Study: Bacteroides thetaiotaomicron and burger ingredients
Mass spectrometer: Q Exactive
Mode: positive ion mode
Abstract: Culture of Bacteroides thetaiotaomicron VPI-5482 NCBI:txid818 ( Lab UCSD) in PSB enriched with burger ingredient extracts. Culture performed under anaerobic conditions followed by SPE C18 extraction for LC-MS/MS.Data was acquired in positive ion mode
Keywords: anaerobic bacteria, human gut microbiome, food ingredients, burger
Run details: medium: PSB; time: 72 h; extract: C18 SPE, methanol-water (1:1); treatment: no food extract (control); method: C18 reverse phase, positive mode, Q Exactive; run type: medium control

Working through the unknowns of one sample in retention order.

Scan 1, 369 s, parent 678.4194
msms = [(56.0500, 1.8), (70.0655, 39.2, "C4H8N+"), (72.0812, 1.9), (86.0965, 1.7), (98.0965, 7.4, "C6H12N+"), (112.1122, 28.3, "C7H14N+"), (120.0810, 1.4), (130.0500, 5.3, "C5H8NO3+"), (140.1435, 1.5), (147.0766, 24.2, "C5H11N2O3+"), (169.1337, 21.8, "C9H17N2O+"), (183.1860, 2.8), (197.1286, 6.1, "C10H17N2O2+"), (211.1807, 42.4, "C12H23N2O+"), (227.1030, 5.9, "C10H15N2O4+"), (239.1757, 44.7, "C13H23N2O2+"), (244.1295, 100.0, "C10H18N3O4+"), (336.2283, 9.0, "C18H30N3O3+"), (407.3028, 1.3), (435.2962, 3.8), (440.2509, 3.7)]
Assignment: Best ion formula, uncertain: C33H56N7O8+.

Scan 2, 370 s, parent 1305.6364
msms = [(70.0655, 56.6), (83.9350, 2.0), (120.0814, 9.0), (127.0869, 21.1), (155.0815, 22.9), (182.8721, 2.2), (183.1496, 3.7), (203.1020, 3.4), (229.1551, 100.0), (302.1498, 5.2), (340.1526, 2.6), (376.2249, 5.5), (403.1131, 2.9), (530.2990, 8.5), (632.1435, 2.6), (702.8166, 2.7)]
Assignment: Small ions: 155.0815 C7H11N2O2+, 127.0869 C6H11N2O+, 120.0814 C8H10N+, 70.0655 C4H8N+. No formula scored well. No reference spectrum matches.

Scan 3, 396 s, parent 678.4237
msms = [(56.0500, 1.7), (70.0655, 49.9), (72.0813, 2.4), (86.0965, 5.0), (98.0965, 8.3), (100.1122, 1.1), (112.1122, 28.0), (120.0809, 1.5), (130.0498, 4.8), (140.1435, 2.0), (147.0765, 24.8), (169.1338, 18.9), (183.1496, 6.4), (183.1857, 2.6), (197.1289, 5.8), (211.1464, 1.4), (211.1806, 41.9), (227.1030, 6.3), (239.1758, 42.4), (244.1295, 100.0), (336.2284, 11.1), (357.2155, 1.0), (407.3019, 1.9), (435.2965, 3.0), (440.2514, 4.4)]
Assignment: Small ions: 169.1338 C9H17N2O+, 147.0765 C5H11N2O3+, 112.1122 C7H14N+, 98.0965 C6H12N+, 86.0965 C5H12N+, 70.0655 C4H8N+. Ranked ion formulas (unconfirmed): C38H56N5O6+ (100% of fragment height). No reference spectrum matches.

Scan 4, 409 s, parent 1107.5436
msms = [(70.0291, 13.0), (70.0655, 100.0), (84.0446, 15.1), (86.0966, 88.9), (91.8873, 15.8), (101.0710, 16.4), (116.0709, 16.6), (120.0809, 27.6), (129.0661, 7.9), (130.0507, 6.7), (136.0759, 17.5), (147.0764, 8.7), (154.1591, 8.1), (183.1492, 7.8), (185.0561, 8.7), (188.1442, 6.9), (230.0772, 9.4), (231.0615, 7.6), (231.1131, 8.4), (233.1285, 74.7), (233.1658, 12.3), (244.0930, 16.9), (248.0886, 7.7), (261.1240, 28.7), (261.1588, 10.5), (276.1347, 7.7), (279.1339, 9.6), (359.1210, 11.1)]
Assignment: Small ions: 154.1591 C10H20N+, 147.0764 C5H11N2O3+, 136.0759 C8H10NO+, 129.0661 C5H9N2O2+, 120.0809 C8H10N+, 116.0709 C5H10NO2+, 101.0710 C4H9N2O+, 86.0966 C5H12N+, 84.0446 C4H6NO+, 70.0655 C4H8N+, 70.0291 C3H4NO+. No formula scored well. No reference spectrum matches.

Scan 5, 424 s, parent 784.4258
msms = [(70.0655, 100.0, "C4H8N+"), (72.0813, 2.2), (84.0448, 1.5), (86.0966, 5.1, "C5H12N+"), (98.0965, 19.7, "C6H12N+"), (120.0809, 5.2, "C8H10N+"), (141.1388, 5.5, "C8H17N2+"), (167.1183, 3.4), (169.1338, 39.4, "C9H17N2O+"), (183.1134, 3.3), (183.1497, 1.2), (195.1131, 1.4), (197.1287, 76.2, "C10H17N2O2+"), (199.1078, 28.5, "C9H15N2O3+"), (213.1240, 1.8), (215.1388, 1.8), (217.1339, 36.0, "C13H17N2O+"), (227.1029, 39.5, "C10H15N2O4+"), (229.1186, 13.1, "C10H17N2O4+"), (230.1149, 1.4), (245.1320, 11.7, "C19H17+"), (247.1296, 3.2), (294.1816, 12.0, "C15H24N3O3+"), (326.1733, 4.0), (344.1822, 47.9), (413.2539, 4.0), (441.2501, 3.1), (588.3017, 1.6)]
Assignment: Best ion formula, uncertain: C39H58N7O10+.

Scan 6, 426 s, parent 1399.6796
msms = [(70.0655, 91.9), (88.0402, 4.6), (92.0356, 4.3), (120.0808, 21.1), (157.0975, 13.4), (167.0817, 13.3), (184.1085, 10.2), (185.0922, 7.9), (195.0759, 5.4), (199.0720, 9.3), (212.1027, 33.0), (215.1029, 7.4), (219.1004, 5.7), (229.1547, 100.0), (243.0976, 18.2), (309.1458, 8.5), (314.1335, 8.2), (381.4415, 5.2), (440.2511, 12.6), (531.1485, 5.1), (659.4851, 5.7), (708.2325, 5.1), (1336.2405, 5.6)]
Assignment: Small ions: 167.0817 C8H11N2O2+, 157.0975 C7H13N2O2+, 120.0808 C8H10N+, 70.0655 C4H8N+. No formula scored well. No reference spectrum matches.

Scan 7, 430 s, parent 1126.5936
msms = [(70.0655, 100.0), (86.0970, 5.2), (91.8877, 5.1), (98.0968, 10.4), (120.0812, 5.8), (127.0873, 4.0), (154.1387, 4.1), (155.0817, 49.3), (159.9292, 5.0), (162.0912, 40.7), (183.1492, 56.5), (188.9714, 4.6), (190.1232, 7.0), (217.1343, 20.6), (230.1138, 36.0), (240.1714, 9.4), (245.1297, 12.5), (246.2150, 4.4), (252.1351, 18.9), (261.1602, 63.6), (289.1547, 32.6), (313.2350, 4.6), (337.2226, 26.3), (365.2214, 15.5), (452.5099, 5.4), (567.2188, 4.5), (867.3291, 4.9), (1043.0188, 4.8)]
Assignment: Small ions: 155.0817 C7H11N2O2+, 120.0812 C8H10N+, 98.0968 C6H12N+, 86.0970 C5H12N+, 70.0655 C4H8N+. No formula scored well. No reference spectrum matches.

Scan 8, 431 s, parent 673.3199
msms = [(70.0655, 100.0, "C4H8N+"), (71.0691, 2.0), (72.0812, 7.4, "C4H10N+"), (84.0449, 2.2), (84.0821, 1.6), (86.0966, 13.4, "C5H12N+"), (102.0551, 1.6), (115.0872, 4.0), (116.0707, 2.9), (120.0809, 20.9, "C8H10N+"), (136.0764, 2.2), (155.0816, 2.8), (159.0914, 1.5), (183.1494, 23.4, "C10H19N2O+"), (189.1234, 3.1), (197.1293, 2.8), (199.1078, 1.6), (211.1443, 11.5, "C11H19N2O2+"), (217.1360, 2.6), (226.1192, 2.2), (229.1558, 5.9, "C11H21N2O3+"), (244.1304, 2.8), (249.1716, 1.4), (286.1762, 23.2, "C13H24N3O4+")]
Assignment: Best ion formula, uncertain: C32H45N6O10+.

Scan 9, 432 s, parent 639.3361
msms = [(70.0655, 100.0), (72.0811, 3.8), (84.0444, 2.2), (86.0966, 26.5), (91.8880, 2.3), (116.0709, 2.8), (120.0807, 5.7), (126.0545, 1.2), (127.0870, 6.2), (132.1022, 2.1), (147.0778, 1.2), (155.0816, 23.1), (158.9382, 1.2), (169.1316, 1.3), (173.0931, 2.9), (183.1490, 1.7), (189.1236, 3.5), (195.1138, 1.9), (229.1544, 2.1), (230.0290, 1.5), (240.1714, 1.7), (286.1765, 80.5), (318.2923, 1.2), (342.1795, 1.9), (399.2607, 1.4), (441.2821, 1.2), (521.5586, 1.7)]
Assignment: Small ions: 155.0816 C7H11N2O2+, 127.0870 C6H11N2O+, 120.0807 C8H10N+, 86.0966 C5H12N+, 70.0655 C4H8N+. No formula scored well. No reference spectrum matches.

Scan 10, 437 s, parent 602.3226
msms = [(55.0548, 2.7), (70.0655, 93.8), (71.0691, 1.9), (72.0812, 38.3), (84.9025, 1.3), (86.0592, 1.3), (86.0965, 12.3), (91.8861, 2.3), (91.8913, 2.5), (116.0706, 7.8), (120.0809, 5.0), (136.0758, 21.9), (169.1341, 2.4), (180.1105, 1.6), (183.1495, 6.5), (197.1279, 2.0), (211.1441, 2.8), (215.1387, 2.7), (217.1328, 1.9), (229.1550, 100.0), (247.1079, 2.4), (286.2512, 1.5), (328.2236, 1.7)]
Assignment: Small ions: 136.0758 C8H10NO+, 116.0706 C5H10NO2+, 86.0965 C5H12N+, 72.0812 C4H10N+, 70.0655 C4H8N+. Ranked ion formulas (unconfirmed): C35H44N3O6+ (90% of fragment height). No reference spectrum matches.

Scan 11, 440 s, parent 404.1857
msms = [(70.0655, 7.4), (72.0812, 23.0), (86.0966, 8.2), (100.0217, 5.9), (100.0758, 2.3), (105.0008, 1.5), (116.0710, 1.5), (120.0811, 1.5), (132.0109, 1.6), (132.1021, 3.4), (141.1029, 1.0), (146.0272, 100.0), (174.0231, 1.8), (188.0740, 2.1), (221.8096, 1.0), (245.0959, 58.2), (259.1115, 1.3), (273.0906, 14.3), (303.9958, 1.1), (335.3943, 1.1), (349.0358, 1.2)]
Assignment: Ranked ion formulas (unconfirmed): C17H30N3O6S+ (91% of fragment height). Top candidate: [M+H]+ of C17H29N3O6S. If C17H30N3O6S+: peaks explained: 273.0906 C11H17N2O4S+, 245.0959 C10H17N2O3S+, 146.0272 C5H8NO2S+, 100.0217 C4H6NS+, 86.0966 C5H12N+, 72.0812 C4H10N+, 70.0655 C4H8N+. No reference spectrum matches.

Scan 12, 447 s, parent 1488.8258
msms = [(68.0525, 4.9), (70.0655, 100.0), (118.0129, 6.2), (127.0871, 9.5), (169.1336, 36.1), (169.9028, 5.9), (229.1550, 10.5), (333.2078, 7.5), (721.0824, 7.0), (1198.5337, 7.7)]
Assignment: Small ions: 169.1336 C9H17N2O+, 127.0871 C6H11N2O+, 70.0655 C4H8N+. No formula scored well. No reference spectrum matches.

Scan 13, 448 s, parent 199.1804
msms = [(69.0703, 10.5, "C5H9+"), (71.0860, 6.4, "C5H11+"), (72.0811, 5.4, "C4H10N+"), (74.0966, 5.2, "C4H12N+"), (83.0856, 3.8), (86.0966, 31.2, "C5H12N+"), (87.0551, 4.3, "C3H7N2O+"), (91.8882, 3.8), (98.0966, 8.5, "C6H12N+"), (98.9753, 10.3), (106.9920, 9.8), (111.1168, 5.2, "C8H15+ (loss of C3H8N2O)"), (116.9721, 12.1), (116.9859, 8.6), (121.1013, 6.8, "C9H13+ (loss of C2H10N2O)"), (123.0804, 4.9), (125.0023, 4.5), (125.0712, 4.8), (126.1273, 4.1, "C8H16N+ (loss of C3H7NO)"), (131.9961, 4.3), (134.9584, 3.8), (134.9965, 5.0), (153.1024, 5.8), (154.1592, 100.0, "C10H20N+ (loss of CH3NO)"), (157.9750, 12.5), (158.0029, 7.6), (175.9853, 15.6), (199.1807, 45.0, "precursor")]
Assignment: Best ion formula, uncertain: C11H23N2O+. May be an in-source fragment.

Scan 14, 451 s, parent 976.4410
msms = [(70.0655, 89.7, "C4H8N+"), (86.0967, 16.2, "C5H12N+"), (91.8887, 10.2), (116.0709, 30.6, "C5H10NO2+"), (120.0808, 26.1, "C8H10N+"), (136.0759, 18.1, "C8H10NO+"), (153.1975, 4.8), (183.1497, 5.7, "C10H19N2O+"), (195.0398, 21.6, "C8H7N2O4+"), (199.0682, 4.6), (213.0511, 51.4, "C8H9N2O5+"), (229.1552, 5.3, "C11H21N2O3+"), (230.0782, 45.4), (233.1290, 100.0, "C13H17N2O2+"), (261.1236, 90.8, "C14H17N2O3+"), (279.1346, 13.8), (313.1143, 8.8), (323.0991, 8.0), (341.1093, 72.0), (376.1874, 47.7), (488.1772, 14.4)]
Assignment: Best ion formula, uncertain: C47H62N9O14+. Likely class: Polypeptides.

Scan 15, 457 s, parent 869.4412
msms = [(56.0152, 2.4), (70.0656, 100.0, "C4H8N+"), (72.0811, 3.3), (86.0967, 6.9, "C5H12N+"), (115.0873, 3.2), (120.0806, 4.0, "C8H10N+"), (192.1043, 3.3), (199.1078, 15.1, "C9H15N2O3+"), (215.1402, 7.0, "C10H19N2O3+"), (217.1342, 21.3, "C13H17N2O+"), (227.1032, 19.7), (229.1190, 8.8), (325.6616, 3.1), (328.0652, 4.1), (344.1810, 29.3, "C15H26N3O6+"), (379.1979, 3.7), (631.5402, 3.8)]
Assignment: C42H61N8O12+; most likely C42H60N8O12 as [M+H]+. No structure assigned.
